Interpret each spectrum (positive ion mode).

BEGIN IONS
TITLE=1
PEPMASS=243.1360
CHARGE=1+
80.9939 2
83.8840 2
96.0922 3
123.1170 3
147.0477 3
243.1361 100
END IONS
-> Ion formula probably C14H20NaO2+. tR 9.4 min.

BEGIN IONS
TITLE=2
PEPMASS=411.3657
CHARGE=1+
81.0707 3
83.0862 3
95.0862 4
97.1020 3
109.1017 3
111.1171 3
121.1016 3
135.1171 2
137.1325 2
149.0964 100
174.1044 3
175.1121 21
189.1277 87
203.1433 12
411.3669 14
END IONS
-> Formula candidates: C26H51OS+ 0.26. tR 9.4 min.

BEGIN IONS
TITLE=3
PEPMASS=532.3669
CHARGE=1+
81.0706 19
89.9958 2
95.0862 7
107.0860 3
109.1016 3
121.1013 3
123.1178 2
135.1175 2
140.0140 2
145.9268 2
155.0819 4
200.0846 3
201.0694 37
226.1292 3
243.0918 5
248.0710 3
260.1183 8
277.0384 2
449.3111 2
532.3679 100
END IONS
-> C29H50N5O2S+; most likely C29H49N5O2S as [M+H]+. No structure assigned. Estimated probability 0.81. tR 9.4 min.
Annotated peaks: 81.0706 = C6H9+; 95.0862 = C7H11+; 107.0860 = C8H11+; 109.1016 = C8H13+; 121.1013 = C9H13+; 123.1178 = C9H15+; 135.1175 = C10H15+; 155.0819 = C7H11N2O2+; 201.0694 = C8H13N2O2S+; 248.0710 = C16H10NO2+; 532.3679 = precursor
Possible structures for C29H49N5O2S [M+H]+ (probability): CC(C)=CCCC(C)=CCCC(C)=CCCC(C)=CCSCC1NC(=O)C(CCCN=C(N)N)NC1=O (in silico) 0.10; something else 0.90

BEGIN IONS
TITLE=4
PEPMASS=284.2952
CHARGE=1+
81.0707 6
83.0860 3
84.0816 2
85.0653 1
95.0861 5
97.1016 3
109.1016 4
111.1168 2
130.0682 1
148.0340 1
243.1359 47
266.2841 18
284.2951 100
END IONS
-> Composition C18H38NO+; not identified further. Possibly formed in the source. tR 9.5 min.

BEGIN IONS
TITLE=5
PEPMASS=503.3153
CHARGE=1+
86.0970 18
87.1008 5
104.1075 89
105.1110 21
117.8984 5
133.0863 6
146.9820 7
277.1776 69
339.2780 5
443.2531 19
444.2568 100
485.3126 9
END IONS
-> Formula candidates: C25H47N2O6S+ 0.15. Fragments with one fitting formula: 133.0863 C6H13O3+, 104.1075 C5H14NO+, 86.0970 C5H12N+. Possible markers: 104.1075 (choline), 86.0970 (leucine or isoleucine immonium). tR 9.6 min.

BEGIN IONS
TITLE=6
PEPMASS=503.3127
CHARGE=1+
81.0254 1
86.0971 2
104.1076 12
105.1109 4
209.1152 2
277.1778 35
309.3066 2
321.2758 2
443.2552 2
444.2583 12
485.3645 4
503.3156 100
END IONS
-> Fragments with one fitting formula: 104.1076 C5H14NO+, 86.0971 C5H12N+. Possible markers: 104.1076 (choline). tR 9.6 min.

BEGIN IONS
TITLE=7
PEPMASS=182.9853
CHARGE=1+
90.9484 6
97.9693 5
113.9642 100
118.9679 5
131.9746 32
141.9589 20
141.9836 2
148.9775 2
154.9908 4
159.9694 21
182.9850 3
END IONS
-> Likely inorganic or metal-containing ion. Estimated probability 0.80. tR 9.7 min.

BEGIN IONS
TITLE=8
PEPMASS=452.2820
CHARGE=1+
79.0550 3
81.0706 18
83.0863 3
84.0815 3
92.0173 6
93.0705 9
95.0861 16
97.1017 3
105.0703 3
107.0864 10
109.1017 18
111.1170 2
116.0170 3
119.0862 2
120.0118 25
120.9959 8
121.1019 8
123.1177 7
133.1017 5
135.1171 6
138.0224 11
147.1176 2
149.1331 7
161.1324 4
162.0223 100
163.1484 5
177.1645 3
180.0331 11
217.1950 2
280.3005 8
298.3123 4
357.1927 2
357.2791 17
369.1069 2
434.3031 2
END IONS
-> Tentatively CC(=O)NC(CS(=O)CC=C(C)CCC=C(C)CCC=C(C)CCC=C(C)C)C(=O)O (C25H41NO4S, [M+H]+). Estimated probability 0.51. tR 9.8 min.
Annotated peaks: 81.0706 = C6H9+; 92.0173 = C2H6NOS+; 93.0705 = C7H9+; 95.0861 = C7H11+; 107.0864 = C8H11+; 109.1017 = C8H13+; 120.0118 = C3H6NO2S+; 120.9959 = C3H5O3S+; 121.1019 = C9H13+; 123.1177 = C9H15+; 133.1017 = C10H13+; 135.1171 = C10H15+; 138.0224 = C3H8NO3S+; 149.1331 = C11H17+; 162.0223 = C5H8NO3S+; 163.1484 = C12H19+; 180.0331 = C5H10NO4S+; 280.3005 = C19H38N+; 357.2791 = C24H37O2+ (loss of CH5NO2S)
Possible structures for C25H41NO4S [M+H]+ (probability): CC(=O)NC(CS(=O)CC=C(C)CCC=C(C)CCC=C(C)CCC=C(C)C)C(=O)O 0.51; something else 0.49

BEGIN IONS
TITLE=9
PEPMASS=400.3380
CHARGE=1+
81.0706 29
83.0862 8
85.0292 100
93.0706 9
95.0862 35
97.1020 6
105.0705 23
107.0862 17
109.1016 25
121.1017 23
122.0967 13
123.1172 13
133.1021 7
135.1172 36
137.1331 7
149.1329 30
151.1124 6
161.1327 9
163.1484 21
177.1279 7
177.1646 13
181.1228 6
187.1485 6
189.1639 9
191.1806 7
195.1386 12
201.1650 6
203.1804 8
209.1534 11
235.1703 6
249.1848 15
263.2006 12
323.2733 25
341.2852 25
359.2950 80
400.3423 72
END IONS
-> Fragments with one fitting formula: 163.1484 C12H19+, 161.1327 C12H17+, 151.1124 C10H15O+, 149.1329 C11H17+, 137.1331 C10H17+, 135.1172 C10H15+, 133.1021 C10H13+, 123.1172 C9H15+, 122.0967 C8H12N+, 121.1017 C9H13+, 109.1016 C8H13+, 107.0862 C8H11+, 105.0705 C8H9+, 97.1020 C7H13+, 95.0862 C7H11+, 93.0706 C7H9+, 85.0292 C4H5O2+, 83.0862 C6H11+, 81.0706 C6H9+. tR 9.8 min.

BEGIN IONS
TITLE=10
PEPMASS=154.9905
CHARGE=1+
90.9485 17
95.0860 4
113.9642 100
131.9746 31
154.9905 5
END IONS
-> Likely inorganic or metal-containing ion. Estimated probability 0.80. tR 9.8 min.

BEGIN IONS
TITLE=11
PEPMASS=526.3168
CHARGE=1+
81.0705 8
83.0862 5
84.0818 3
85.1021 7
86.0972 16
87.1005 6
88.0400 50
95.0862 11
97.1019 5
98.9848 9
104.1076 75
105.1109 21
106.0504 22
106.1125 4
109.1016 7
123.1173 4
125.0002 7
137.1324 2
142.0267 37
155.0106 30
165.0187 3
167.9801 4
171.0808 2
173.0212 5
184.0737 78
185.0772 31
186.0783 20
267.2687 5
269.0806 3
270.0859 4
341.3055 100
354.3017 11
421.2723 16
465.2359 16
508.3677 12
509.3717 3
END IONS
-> Tentatively the lipid LPS 18:0 (C24H48NO9P, [M+H]+). Estimated probability 0.88. tR 9.9 min.
Annotated peaks: 81.0705 = C6H9+; 83.0862 = C6H11+; 85.1021 = C6H13+; 86.0972 = C5H12N+; 88.0400 = C3H6NO2+; 95.0862 = C7H11+; 97.1019 = C7H13+; 98.9848 = H4O4P+; 104.1076 = C5H14NO+; 106.0504 = C3H8NO3+; 109.1016 = C8H13+; 123.1173 = C9H15+; 125.0002 = C2H6O4P+; 142.0267 = C2H9NO4P+; 155.0106 = C3H8O5P+; 173.0212 = C3H10O6P+; 184.0737 = C5H15NO4P+; 267.2687 = C18H35O+; 341.3055 = C21H41O3+; 354.3017 = C21H40NO3+; 421.2723 = C21H42O6P+

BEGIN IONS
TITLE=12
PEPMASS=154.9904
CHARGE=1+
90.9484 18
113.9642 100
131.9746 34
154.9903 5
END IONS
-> Likely inorganic or metal-containing ion. Estimated probability 0.80. tR 9.9 min.

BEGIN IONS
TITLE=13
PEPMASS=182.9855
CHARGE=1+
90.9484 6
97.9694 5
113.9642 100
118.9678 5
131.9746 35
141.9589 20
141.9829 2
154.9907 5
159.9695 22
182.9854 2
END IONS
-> Likely inorganic or metal-containing ion. Estimated probability 0.80. tR 10.0 min.

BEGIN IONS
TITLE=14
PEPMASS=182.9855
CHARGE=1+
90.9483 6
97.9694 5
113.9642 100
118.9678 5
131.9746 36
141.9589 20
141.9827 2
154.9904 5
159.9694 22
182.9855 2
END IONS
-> Likely inorganic or metal-containing ion. Estimated probability 0.80. tR 10.1 min.

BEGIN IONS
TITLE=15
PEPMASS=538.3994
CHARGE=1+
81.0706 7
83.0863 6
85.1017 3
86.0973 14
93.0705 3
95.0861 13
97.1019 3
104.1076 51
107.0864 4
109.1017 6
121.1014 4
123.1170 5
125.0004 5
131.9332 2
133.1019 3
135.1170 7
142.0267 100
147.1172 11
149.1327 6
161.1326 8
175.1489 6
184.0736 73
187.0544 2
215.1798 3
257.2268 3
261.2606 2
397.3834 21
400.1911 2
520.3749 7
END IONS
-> Ion formula probably C31H57NO4P+. A better scan would help confirm this. Estimated probability 0.60. tR 10.1 min.
Annotated peaks: 81.0706 = C6H9+; 83.0863 = C6H11+; 86.0973 = C5H12N+; 95.0861 = C7H11+; 104.1076 = C5H14NO+; 107.0864 = C8H11+; 109.1017 = C8H13+; 121.1014 = C9H13+; 123.1170 = C9H15+; 125.0004 = C2H6O4P+; 135.1170 = C10H15+; 142.0267 = C2H9NO4P+; 147.1172 = C11H15+; 149.1327 = C11H17+; 161.1326 = C12H17+; 175.1489 = C13H19+; 184.0736 = C5H15NO4P+; 397.3834 = C29H49+

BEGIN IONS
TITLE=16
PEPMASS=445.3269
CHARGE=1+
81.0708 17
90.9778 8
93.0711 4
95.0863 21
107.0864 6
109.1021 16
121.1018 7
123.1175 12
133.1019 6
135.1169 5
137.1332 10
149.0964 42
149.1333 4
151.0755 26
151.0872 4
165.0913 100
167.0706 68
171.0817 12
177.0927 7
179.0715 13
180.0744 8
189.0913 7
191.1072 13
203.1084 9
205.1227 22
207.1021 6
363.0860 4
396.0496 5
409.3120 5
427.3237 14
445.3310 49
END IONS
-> Formula candidates: C23H45N2O6+ 0.49. Fragments with one fitting formula: 149.0964 C10H13O+, 137.1332 C10H17+, 133.1019 C10H13+, 123.1175 C9H15+, 121.1018 C9H13+, 109.1021 C8H13+, 107.0864 C8H11+, 95.0863 C7H11+, 81.0708 C6H9+. tR 10.2 min.

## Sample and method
Organism: Mus musculus
Instrument: Q Exactive
Time: day 96
Health: healthy
Extract: methanol-water (4:1)
Material: feces
Treatment: iron-deficient diet
Method: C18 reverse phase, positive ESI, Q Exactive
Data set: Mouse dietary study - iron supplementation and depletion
